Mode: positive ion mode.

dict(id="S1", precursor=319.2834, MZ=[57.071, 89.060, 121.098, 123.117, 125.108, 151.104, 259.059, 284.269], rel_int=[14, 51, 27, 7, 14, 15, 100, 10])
Ion formula C18H39O4+; adduct and structure open. This scan alone may not settle the call. Elutes at 119 s.

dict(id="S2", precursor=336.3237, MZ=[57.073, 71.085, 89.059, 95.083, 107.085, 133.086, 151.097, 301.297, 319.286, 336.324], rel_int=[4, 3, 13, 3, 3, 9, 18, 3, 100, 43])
Tentative composition C22H42NO+. This scan alone may not settle the call. Elutes at 119 s.

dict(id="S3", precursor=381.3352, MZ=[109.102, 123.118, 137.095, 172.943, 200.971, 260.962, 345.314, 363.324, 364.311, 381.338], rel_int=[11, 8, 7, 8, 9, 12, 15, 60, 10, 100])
Tentative composition C24H45O3+. Estimated probability 0.79. Elutes at 130 s.
Possible structures for C24H44O3 [M+H]+ (probability): CC(=CCCC(C)(O)CCC(O)C(C)CO)CCC1=C(C)CCCC1(C)C: 10%; CCCC(O)CCC(C)(O)CCC=C(C)CC(O)C1=C(C)CCCC1(C)C (in silico): 4%; other: 86%
Peaks: 109.102 = C8H13+; 123.118 = C9H15+; 137.095 = C9H13O+; 345.314 = C24H41O+ loss of 2 H2O; 363.324 = C24H43O2+ loss of H2O; 381.338 = C24H45O3+ precursor

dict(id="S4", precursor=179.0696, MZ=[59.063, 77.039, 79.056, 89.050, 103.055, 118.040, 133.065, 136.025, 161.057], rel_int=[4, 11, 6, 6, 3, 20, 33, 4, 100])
Ion formula C10H11O3+; adduct and structure open. This ion alone may not settle the call. Elutes at 132 s.

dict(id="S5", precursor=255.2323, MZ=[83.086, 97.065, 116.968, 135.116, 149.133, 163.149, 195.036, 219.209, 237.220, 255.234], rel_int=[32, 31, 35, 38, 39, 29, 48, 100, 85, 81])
Ion formula C16H31O2+; adduct and structure open. Elutes at 132 s.

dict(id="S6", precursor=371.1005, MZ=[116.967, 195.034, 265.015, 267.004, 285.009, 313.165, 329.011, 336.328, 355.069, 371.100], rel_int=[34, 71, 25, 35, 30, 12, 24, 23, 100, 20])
Likely siloxane background ion. Estimated probability 0.95. Elutes at 133 s.

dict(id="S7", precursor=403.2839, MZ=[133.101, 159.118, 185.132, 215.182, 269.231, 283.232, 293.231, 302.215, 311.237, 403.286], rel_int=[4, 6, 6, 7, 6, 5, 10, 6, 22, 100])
Ion formula C25H39O4+; adduct and structure open. Elutes at 133 s.

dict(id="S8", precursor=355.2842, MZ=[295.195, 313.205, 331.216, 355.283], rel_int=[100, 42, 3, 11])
Ion formula C21H39O4+; adduct and structure open. This scan alone may not settle the call. Some main peaks are unassigned, so the spectrum may be mixed. Elutes at 134 s.

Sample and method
Organism: Mus musculus
Material: Kidney
Health: diabetic
Method: positive ion mode
Genotype: db/db diabetic
Title: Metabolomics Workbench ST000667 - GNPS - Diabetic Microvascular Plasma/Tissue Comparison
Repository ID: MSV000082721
